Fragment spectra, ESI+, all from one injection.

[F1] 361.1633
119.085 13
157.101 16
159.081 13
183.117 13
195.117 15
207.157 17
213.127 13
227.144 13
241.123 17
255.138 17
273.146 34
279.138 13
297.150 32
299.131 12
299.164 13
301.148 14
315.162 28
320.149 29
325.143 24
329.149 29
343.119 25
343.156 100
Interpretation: Mass differences fit 2 H2O to 325.143. Fragments with one fitting formula: 157.101 C12H13+, 119.085 C9H11+. Retention time: 291 s.

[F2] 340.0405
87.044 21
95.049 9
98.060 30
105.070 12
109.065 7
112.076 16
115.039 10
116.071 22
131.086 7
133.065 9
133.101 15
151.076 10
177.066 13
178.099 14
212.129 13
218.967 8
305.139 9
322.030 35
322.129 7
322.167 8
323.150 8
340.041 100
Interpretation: Mass differences fit H2O to 322.030. Formula candidates: C8H16NNaO10P+ (score 0.63, explains 69%); C15H15ClNO4S+ (score 0.34, explains 74%). The first would be C8H16NO10P as [M+Na]+. Under C8H16NNaO10P+: peaks explained: 322.030 C8H14NNaO9P+, 218.967 C4H5NaO7P+, 177.066 C5H15NaO3P+, 116.071 C5H10NO2+, 115.039 C5H7O3+, 112.076 C6H10NO+, 109.065 C7H9O+, 105.070 C8H9+, 98.060 C5H8NO+, 95.049 C6H7O+, 87.044 C4H7O2+. Retention time: 277 s.

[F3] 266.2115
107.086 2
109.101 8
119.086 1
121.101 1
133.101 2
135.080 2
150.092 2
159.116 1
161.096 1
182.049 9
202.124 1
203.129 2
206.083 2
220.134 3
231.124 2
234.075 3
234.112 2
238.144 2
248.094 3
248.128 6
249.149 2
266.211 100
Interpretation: Ion formula probably C16H28NO2+. Retention time: 284 s.

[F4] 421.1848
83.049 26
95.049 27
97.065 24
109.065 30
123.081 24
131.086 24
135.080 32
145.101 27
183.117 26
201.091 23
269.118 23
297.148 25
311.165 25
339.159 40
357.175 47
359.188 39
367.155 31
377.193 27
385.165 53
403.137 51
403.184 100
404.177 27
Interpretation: Fragments with one fitting formula: 145.101 C11H13+, 135.080 C9H11O+, 131.086 C10H11+, 123.081 C8H11O+, 109.065 C7H9O+, 97.065 C6H9O+, 95.049 C6H7O+, 83.049 C5H7O+. Retention time: 293 s.

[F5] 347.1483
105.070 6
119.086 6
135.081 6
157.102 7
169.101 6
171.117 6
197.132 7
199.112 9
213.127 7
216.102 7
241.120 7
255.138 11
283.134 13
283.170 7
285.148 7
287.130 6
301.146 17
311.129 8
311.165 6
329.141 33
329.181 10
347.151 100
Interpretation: Mass differences fit C6H8O6 to 171.117. Fragments with one fitting formula: 171.117 C13H15+, 169.101 C13H13+, 135.081 C9H11O+, 119.086 C9H11+, 105.070 C8H9+. Retention time: 308 s.

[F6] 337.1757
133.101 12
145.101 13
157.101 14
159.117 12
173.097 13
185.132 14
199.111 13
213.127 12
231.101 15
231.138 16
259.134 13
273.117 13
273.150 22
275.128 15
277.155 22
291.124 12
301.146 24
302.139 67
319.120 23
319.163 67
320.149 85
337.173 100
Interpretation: Mass differences fit NH3 to 320.149, H2O + NH3 to 302.139, C2H4O2 to 277.155. Fragments with one fitting formula: 159.117 C12H15+, 157.101 C12H13+, 145.101 C11H13+, 133.101 C10H13+. Retention time: 281 s.

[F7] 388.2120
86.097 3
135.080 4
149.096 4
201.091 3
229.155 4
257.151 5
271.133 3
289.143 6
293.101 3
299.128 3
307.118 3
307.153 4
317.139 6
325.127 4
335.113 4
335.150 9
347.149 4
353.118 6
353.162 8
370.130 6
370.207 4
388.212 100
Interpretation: Fragments with one fitting formula: 149.096 C10H13O+, 135.080 C9H11O+, 86.097 C5H12N+. Retention time: 275 s.

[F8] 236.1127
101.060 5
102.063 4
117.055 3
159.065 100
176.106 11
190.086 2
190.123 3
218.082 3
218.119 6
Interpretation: Likely triacetin, CC(=O)OCC(COC(C)=O)OC(C)=O or a close isomer (C9H14O6, [M+NH4]+). Retention time: 306 s.
Candidates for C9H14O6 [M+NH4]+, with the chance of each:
- triacetin, CC(=O)OCC(COC(C)=O)OC(C)=O 0.40
- 1,1-diacetyloxypropan-2-yl acetate, CC(=O)OC(C)C(OC(C)=O)OC(C)=O 0.04
- other 0.56
Fragment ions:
- 159.065: C7H11O4+ loss of C2H7NO2
- 101.060: C5H9O2+

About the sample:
Source given for the study: environmental samples
MS platform: Q Exactive
Study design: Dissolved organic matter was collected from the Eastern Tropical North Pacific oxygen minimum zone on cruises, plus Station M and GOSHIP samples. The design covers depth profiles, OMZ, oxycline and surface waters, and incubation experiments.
Extract: solid phase extraction (PPL), methanol
Material: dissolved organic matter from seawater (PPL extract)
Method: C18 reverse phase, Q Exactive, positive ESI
Setting: oxycline
Dataset: Lab ETNP 2017 and 2018
Accession: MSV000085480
